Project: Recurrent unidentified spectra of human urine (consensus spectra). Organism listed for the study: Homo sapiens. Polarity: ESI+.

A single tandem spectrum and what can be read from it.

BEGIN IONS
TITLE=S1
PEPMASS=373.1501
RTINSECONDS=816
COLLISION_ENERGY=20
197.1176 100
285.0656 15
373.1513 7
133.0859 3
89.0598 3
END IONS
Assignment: C17H25O9+; most likely C17H24O9 as [M+H]+. No structure assigned. Likely class: Organooxygen compounds.
Annotated peaks: 197.1176 = C11H17O3+ | 373.1513 = precursor
Candidates for C17H24O9 [M+H]+, with the chance of each: Glycosylatelactone A, CCc1c(OC2OC(C(=O)O)C(O)C(O)C2O)cc(C(C)CC)oc1=O: 49% | CCc1oc(CCOC2OC(C(=O)O)C(O)C(O)C2O)c(C)c(=O)c1C (in silico): 3% | none of these: 48%
